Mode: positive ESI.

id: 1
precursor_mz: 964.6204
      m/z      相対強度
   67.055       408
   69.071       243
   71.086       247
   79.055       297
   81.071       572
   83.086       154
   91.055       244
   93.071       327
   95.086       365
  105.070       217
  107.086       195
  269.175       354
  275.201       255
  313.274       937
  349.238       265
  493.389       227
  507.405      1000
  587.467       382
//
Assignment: Small ions: 107.086 C8H11+, 105.070 C8H9+, 95.086 C7H11+, 93.071 C7H9+, 91.055 C7H7+, 83.086 C6H11+. Collision energy 27.5.

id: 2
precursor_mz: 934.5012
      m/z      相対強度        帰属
   67.055       728   C5H7+
   69.071       417   C5H9+
   79.055       652   C6H7+
   81.034       556  C5H5O+
   81.071       801   C6H9+
   91.055       684   C7H7+
   93.071       685   C7H9+
  105.070       512   C8H9+
  107.086       523  C8H11+
  119.086       443  C9H11+
  211.133       367 C12H19O3+
  283.154       835 C15H23O5+
  285.170       366 C15H25O5+
  291.195       942 C18H27O3+
  365.233       478 C21H33O5+
  477.285      1000 C27H41O7+
  557.348       871 C33H49O7+
  575.358       913 C33H51O8+
//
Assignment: C45H76NO19+; most likely C45H72O19 as [M+NH4]+. No structure assigned. Estimated probability 0.81. Collision energy 27.5.

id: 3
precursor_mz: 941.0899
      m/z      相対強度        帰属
   69.034        80  C4H5O+
   81.034       292  C5H5O+
  109.029       230 C6H5O2+
  127.039        60 C6H7O3+
  165.018       111 C8H5O4+
  193.013       370 C9H5O5+
  203.034        55 C11H7O4+
  221.008       574
  229.014        57
  231.029       210 C12H7O5+
  247.024       126 C12H7O6+
  257.008        70
  259.024       295 C13H7O6+
  275.019       167 C13H7O7+
  277.034      1000 C13H9O7+
  285.003        58
  303.014       835
  477.030       181 C20H13O14+
//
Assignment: C40H29O27+; most likely C40H28O27 as [M+H]+. No structure assigned. Estimated probability 0.77. Collision energy 27.5.

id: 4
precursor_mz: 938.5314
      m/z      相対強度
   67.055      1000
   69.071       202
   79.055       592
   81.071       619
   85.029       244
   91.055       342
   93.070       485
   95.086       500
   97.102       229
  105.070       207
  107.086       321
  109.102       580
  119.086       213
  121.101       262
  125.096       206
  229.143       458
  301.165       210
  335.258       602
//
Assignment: Small ions: 125.096 C8H13O+, 121.101 C9H13+, 119.086 C9H11+, 109.102 C8H13+, 107.086 C8H11+, 105.070 C8H9+, 97.102 C7H13+, 95.086 C7H11+, 93.070 C7H9+, 91.055 C7H7+, 85.029 C4H5O2+. Collision energy 27.5.

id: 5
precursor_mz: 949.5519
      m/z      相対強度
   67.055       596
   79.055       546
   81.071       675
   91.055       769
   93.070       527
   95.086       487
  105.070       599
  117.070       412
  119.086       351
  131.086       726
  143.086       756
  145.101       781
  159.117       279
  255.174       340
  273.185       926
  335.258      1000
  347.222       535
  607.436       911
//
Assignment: Small ions: 159.117 C12H15+, 145.101 C11H13+, 143.086 C11H11+, 131.086 C10H11+, 119.086 C9H11+, 117.070 C9H9+, 105.070 C8H9+, 95.086 C7H11+, 93.070 C7H9+, 91.055 C7H7+. Collision energy 27.5.

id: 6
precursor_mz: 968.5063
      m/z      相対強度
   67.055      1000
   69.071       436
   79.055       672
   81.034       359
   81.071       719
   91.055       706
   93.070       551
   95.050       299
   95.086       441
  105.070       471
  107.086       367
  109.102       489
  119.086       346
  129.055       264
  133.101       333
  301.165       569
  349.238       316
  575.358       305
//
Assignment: Small ions: 133.101 C10H13+, 129.055 C6H9O3+, 119.086 C9H11+, 109.102 C8H13+, 107.086 C8H11+, 105.070 C8H9+, 95.086 C7H11+, 95.050 C6H7O+, 93.070 C7H9+, 91.055 C7H7+. Collision energy 27.5.

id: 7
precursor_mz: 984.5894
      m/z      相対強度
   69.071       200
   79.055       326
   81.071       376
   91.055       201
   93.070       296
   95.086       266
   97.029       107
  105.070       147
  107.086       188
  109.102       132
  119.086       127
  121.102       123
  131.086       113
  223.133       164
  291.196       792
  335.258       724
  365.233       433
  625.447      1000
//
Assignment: Small ions: 131.086 C10H11+, 121.102 C9H13+, 119.086 C9H11+, 109.102 C8H13+, 107.086 C8H11+, 105.070 C8H9+, 97.029 C5H5O2+, 95.086 C7H11+, 93.070 C7H9+, 91.055 C7H7+. Collision energy 27.5.

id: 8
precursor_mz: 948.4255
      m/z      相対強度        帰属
   70.066       201  C4H8N+
   72.082       150 C4H10N+
   91.055       145   C7H7+
  120.081      1000 C8H10N+
  130.065       748  C9H8N+
  136.076       490 C8H10NO+
  146.060       388 C9H8NO+
  159.092       264 C10H11N2+
  169.076       158 C11H9N2+
  188.071       840 C11H10NO2+
  205.097       636 C11H13N2O2+
  215.082       172 C12H11N2O2+
  229.134       204 C14H17N2O+
  257.129       310 C15H17N2O2+
  285.123       178 C16H17N2O3+
  302.150       207 C16H20N3O3+
  373.187       176
  560.251       120
//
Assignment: C49H58N9O11+; most likely C49H57N9O11 as [M+H]+. No structure assigned. Class: Carboxylic acids and derivatives. Estimated probability 0.89. Collision energy 27.5.

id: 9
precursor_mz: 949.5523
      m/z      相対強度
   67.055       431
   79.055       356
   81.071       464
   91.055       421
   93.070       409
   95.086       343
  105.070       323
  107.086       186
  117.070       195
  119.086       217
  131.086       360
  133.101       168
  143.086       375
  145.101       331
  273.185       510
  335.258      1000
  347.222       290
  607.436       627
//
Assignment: Small ions: 145.101 C11H13+, 143.086 C11H11+, 133.101 C10H13+, 131.086 C10H11+, 119.086 C9H11+, 117.070 C9H9+, 107.086 C8H11+, 105.070 C8H9+, 95.086 C7H11+, 93.070 C7H9+, 91.055 C7H7+. Collision energy 27.5.

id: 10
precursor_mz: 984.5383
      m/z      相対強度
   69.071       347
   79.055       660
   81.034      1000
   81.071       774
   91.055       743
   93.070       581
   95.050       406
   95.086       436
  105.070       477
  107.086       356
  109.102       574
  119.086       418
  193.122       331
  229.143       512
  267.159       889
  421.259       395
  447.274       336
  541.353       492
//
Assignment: Small ions: 119.086 C9H11+, 109.102 C8H13+, 107.086 C8H11+, 105.070 C8H9+, 95.086 C7H11+, 95.050 C6H7O+, 93.070 C7H9+, 91.055 C7H7+. Collision energy 27.5.

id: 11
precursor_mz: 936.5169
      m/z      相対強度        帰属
   67.055       831   C5H7+
   79.055       814   C6H7+
   81.034       676  C5H5O+
   81.071       874   C6H9+
   85.029       484 C4H5O2+
   91.055      1000   C7H7+
   93.070       724   C7H9+
   95.086       465  C7H11+
  105.070       872   C8H9+
  119.086       615  C9H11+
  131.086       399 C10H11+
  133.101       477 C10H13+
  147.117       442 C11H15+
  193.123       581 C12H17O2+
  211.133       736 C12H19O3+
  259.206       445 C18H27O+
  285.170       706 C15H25O5+
  543.369       457 C33H51O6+
//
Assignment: Tentative composition C45H78NO19+. Estimated probability 0.63. Collision energy 27.5.

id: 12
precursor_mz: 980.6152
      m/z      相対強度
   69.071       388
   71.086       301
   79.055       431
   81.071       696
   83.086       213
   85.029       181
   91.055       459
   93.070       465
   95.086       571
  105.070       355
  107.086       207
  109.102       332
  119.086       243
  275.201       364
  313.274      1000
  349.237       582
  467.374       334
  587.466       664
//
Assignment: Small ions: 119.086 C9H11+, 109.102 C8H13+, 107.086 C8H11+, 105.070 C8H9+, 95.086 C7H11+, 93.070 C7H9+, 91.055 C7H7+, 85.029 C4H5O2+. Collision energy 27.5.

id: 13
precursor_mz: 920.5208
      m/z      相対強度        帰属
   67.055       633   C5H7+
   69.071       164   C5H9+
   79.055       502   C6H7+
   81.071       608   C6H9+
   85.029       182 C4H5O2+
   91.055       362   C7H7+
   93.070       522   C7H9+
   95.086       378  C7H11+
  105.070       227   C8H9+
  107.086       299  C8H11+
  109.102       205  C8H13+
  119.086       213  C9H11+
  121.101       220  C9H13+
  129.055       230 C6H9O3+
  133.101       158 C10H13+
  301.165       615 C15H25O6+
  335.258       754 C21H35O3+
  561.379      1000 C33H53O7+
//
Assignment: Tentative composition C45H78NO18+. Estimated probability 0.63. Collision energy 27.5.

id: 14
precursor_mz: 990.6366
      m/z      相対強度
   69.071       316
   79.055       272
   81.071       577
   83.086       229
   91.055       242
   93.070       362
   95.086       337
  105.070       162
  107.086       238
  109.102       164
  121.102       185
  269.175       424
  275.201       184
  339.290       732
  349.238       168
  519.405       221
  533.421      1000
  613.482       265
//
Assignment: Small ions: 121.102 C9H13+, 109.102 C8H13+, 107.086 C8H11+, 105.070 C8H9+, 95.086 C7H11+, 93.070 C7H9+, 91.055 C7H7+, 83.086 C6H11+. Collision energy 27.5.

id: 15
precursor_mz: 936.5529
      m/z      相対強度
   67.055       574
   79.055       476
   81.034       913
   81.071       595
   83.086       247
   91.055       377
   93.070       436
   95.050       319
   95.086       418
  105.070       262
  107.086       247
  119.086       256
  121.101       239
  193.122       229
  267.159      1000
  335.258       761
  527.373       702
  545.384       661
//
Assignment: Small ions: 121.101 C9H13+, 119.086 C9H11+, 107.086 C8H11+, 105.070 C8H9+, 95.086 C7H11+, 95.050 C6H7O+, 93.070 C7H9+, 91.055 C7H7+. Collision energy 27.5.

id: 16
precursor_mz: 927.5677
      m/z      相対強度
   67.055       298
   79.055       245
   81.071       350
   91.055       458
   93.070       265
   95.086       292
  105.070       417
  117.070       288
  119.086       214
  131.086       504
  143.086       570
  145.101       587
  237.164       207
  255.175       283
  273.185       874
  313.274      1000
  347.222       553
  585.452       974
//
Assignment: Small ions: 145.101 C11H13+, 143.086 C11H11+, 131.086 C10H11+, 119.086 C9H11+, 117.070 C9H9+, 105.070 C8H9+, 95.086 C7H11+, 93.070 C7H9+, 91.055 C7H7+. Collision energy 27.5.

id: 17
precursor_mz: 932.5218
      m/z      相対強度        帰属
   67.055       563   C5H7+
   69.071       203   C5H9+
   79.055       715   C6H7+
   81.071       617   C6H9+
   91.055       643   C7H7+
   93.070       699   C7H9+
   95.086       286  C7H11+
  105.070       494   C8H9+
  107.086       256  C8H11+
  119.086       293  C9H11+
  133.101       188 C10H13+
  147.117       295 C11H15+
  171.117       182 C13H15+
  275.201       230 C18H27O2+
  281.175       543 C16H25O4+
  461.289       218 C27H41O6+
  475.306      1000 C28H43O6+
  555.368       452 C34H51O6+
//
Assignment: C46H78NO18+; most likely C46H74O18 as [M+NH4]+. No structure assigned. Estimated probability 0.76. Collision energy 27.5.

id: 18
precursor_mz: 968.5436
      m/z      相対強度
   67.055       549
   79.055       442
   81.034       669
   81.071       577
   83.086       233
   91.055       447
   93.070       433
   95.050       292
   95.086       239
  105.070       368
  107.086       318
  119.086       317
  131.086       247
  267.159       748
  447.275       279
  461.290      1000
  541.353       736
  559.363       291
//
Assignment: Small ions: 131.086 C10H11+, 119.086 C9H11+, 107.086 C8H11+, 105.070 C8H9+, 95.086 C7H11+, 95.050 C6H7O+, 93.070 C7H9+, 91.055 C7H7+. Collision energy 27.5.

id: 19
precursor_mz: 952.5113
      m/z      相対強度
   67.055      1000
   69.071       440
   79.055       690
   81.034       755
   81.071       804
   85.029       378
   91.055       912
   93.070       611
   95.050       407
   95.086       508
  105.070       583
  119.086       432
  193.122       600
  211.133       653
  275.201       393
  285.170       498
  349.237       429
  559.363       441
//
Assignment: Small ions: 119.086 C9H11+, 105.070 C8H9+, 95.086 C7H11+, 95.050 C6H7O+, 93.070 C7H9+, 91.055 C7H7+, 85.029 C4H5O2+. Collision energy 27.5.

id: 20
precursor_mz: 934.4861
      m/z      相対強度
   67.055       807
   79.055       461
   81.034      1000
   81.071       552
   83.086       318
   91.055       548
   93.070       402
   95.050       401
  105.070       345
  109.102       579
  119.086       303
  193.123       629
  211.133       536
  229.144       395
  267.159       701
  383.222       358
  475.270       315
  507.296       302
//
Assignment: Small ions: 119.086 C9H11+, 109.102 C8H13+, 105.070 C8H9+, 95.050 C6H7O+, 93.070 C7H9+, 91.055 C7H7+, 83.086 C6H11+. Collision energy 27.5.

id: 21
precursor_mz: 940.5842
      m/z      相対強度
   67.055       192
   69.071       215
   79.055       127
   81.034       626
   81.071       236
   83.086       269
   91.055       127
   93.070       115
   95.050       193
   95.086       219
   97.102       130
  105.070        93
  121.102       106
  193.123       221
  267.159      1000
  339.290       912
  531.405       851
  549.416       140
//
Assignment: Small ions: 121.102 C9H13+, 105.070 C8H9+, 97.102 C7H13+, 95.086 C7H11+, 95.050 C6H7O+, 93.070 C7H9+, 91.055 C7H7+. Collision energy 27.5.

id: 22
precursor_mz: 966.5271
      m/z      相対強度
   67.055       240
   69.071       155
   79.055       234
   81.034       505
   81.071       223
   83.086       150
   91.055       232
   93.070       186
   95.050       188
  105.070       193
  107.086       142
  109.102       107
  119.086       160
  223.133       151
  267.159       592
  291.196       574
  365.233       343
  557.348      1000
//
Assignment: Small ions: 119.086 C9H11+, 109.102 C8H13+, 107.086 C8H11+, 105.070 C8H9+, 95.050 C6H7O+, 93.070 C7H9+, 91.055 C7H7+. Collision energy 27.5.

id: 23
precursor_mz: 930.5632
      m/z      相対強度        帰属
   67.055       482   C5H7+
   71.086       236  C5H11+
   79.055       143   C6H7+
   81.071       279   C6H9+
   83.086       191  C6H11+
   85.102       130  C6H13+
   87.045       287 C4H7O2+
   95.086       234  C7H11+
   97.102       198  C7H13+
   99.045       210 C5H7O2+
  109.102       403  C8H13+
  125.096       151 C8H13O+
  199.133       181 C11H19O3+
  229.144       432 C12H21O4+
  313.274      1000 C19H37O3+
  315.180       176 C16H27O6+
  455.374       371 C27H51O5+
  467.374       575 C28H51O5+
//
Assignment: C44H84NO19+; most likely C44H80O19 as [M+NH4]+. No structure assigned. Estimated probability 0.82. Collision energy 27.5.

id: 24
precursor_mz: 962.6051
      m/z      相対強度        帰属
   67.055       174   C5H7+
   69.071       177   C5H9+
   71.086       163  C5H11+
   79.055       129   C6H7+
   81.071       180   C6H9+
   83.086       101  C6H11+
   91.055        99   C7H7+
   93.071       100   C7H9+
   95.086       175  C7H11+
   97.029        88 C5H5O2+
   97.102       108  C7H13+
  109.102        95  C8H13+
  223.133       128 C13H19O3+
  273.185       100 C18H25O2+
  291.196       628 C18H27O3+
  313.274       710 C19H37O3+
  365.233       351 C21H33O5+
  603.463      1000 C37H63O6+
//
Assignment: Tentative composition C49H88NO17+. Estimated probability 0.56. Collision energy 27.5.

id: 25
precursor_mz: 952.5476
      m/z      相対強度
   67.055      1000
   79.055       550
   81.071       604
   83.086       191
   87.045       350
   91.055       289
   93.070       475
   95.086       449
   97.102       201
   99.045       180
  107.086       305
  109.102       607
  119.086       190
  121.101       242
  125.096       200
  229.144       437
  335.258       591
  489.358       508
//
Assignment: Small ions: 125.096 C8H13O+, 121.101 C9H13+, 119.086 C9H11+, 109.102 C8H13+, 107.086 C8H11+, 99.045 C5H7O2+, 97.102 C7H13+, 95.086 C7H11+, 93.070 C7H9+, 91.055 C7H7+, 87.045 C4H7O2+, 83.086 C6H11+. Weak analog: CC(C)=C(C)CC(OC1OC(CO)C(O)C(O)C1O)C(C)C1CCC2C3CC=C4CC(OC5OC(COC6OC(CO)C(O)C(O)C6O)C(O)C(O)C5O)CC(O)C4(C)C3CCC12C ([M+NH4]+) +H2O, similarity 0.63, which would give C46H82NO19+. Collision energy 27.5.

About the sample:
Organism listed for the study: Toxicodendron succedaneum
Instrument: Q Exactive
Title: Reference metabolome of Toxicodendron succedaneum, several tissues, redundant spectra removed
